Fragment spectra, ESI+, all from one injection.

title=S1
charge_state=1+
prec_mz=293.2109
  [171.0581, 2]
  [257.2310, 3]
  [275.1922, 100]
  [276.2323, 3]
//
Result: Tentative composition C18H29O3+. A better scan would help confirm this. Much of the strong signal is not assigned to this ion. RT 43.4 min. Energy setting: 35.

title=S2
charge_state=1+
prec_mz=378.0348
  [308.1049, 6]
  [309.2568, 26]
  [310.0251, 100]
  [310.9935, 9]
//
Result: Likely inorganic or metal-containing ion. A better scan would help confirm this. Confidence 0.78. RT 43.4 min. Energy setting: 35.

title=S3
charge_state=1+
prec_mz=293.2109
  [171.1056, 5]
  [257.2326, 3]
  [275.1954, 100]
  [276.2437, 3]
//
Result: Tentative composition C18H29O3+. A better scan would help confirm this. Much of the strong signal is not assigned to this ion. RT 43.5 min. Energy setting: 35.

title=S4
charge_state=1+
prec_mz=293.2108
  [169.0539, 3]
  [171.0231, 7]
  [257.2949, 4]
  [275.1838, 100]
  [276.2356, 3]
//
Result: Tentative composition C18H29O3+. A better scan would help confirm this. Much of the strong signal is not assigned to this ion. RT 43.5 min. Energy setting: 35.

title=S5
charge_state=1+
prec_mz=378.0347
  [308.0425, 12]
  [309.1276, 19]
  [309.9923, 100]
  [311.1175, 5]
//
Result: Likely inorganic or metal-containing ion. A better scan would help confirm this. Confidence 0.78. RT 43.5 min. Energy setting: 35.

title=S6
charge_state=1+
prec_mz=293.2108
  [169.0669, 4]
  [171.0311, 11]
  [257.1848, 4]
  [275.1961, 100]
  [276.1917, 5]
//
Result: Tentative composition C18H29O3+. A better scan would help confirm this. RT 43.5 min. Energy setting: 35.

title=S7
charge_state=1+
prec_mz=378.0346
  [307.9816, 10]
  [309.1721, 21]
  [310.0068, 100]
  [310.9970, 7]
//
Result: Likely inorganic or metal-containing ion. A better scan would help confirm this. Confidence 0.78. RT 43.5 min. Energy setting: 35.

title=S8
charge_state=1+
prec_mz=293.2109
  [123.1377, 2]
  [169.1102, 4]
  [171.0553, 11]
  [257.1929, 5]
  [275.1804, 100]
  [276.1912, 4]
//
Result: Tentative composition C18H29O3+. A better scan would help confirm this. Much of the strong signal is not assigned to this ion. RT 43.5 min. Energy setting: 35.

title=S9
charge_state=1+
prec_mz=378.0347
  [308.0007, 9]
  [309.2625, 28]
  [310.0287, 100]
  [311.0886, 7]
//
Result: Likely inorganic or metal-containing ion. A better scan would help confirm this. Confidence 0.78. RT 43.5 min. Energy setting: 35.

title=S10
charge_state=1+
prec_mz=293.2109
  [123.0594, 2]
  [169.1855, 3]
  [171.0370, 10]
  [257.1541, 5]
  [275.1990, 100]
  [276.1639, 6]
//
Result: Tentative composition C18H29O3+. A better scan would help confirm this. Confidence 0.77. RT 43.6 min. Energy setting: 35.
Peaks:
  275.1990: C18H27O2+ (loss of H2O)

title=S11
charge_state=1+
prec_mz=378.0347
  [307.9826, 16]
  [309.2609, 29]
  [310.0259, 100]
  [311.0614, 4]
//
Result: Likely inorganic or metal-containing ion. A better scan would help confirm this. Confidence 0.78. RT 43.6 min. Energy setting: 35.

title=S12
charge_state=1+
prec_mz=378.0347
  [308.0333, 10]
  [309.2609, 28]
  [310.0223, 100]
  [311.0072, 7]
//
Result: Likely inorganic or metal-containing ion. A better scan would help confirm this. Confidence 0.78. RT 43.6 min. Energy setting: 35.

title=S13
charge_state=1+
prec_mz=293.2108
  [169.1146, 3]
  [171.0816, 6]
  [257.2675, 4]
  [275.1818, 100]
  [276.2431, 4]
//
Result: Tentative composition C18H29O3+. A better scan would help confirm this. Much of the strong signal is not assigned to this ion. RT 43.6 min. Energy setting: 35.

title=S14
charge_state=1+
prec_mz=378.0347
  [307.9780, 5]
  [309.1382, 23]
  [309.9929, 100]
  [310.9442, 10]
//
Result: Likely inorganic or metal-containing ion. A better scan would help confirm this. Confidence 0.78. RT 43.6 min. Energy setting: 35.

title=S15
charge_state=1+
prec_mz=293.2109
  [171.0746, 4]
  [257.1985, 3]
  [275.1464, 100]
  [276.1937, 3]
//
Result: Tentative composition C18H29O3+. A better scan would help confirm this. Much of the strong signal is not assigned to this ion. RT 43.6 min. Energy setting: 35.

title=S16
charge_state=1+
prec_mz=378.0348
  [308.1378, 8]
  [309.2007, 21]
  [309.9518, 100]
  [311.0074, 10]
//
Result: Likely inorganic or metal-containing ion. A better scan would help confirm this. Confidence 0.78. RT 43.7 min. Energy setting: 35.

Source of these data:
Listed for the study as a whole: Jatropha curcas, blank sample
MS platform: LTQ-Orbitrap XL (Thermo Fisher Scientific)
Run details: dev stage: stage 1 (female flower-buds); organism: Jatropha curcas; isolate: KDRI2022_SE15_JC0001
Title: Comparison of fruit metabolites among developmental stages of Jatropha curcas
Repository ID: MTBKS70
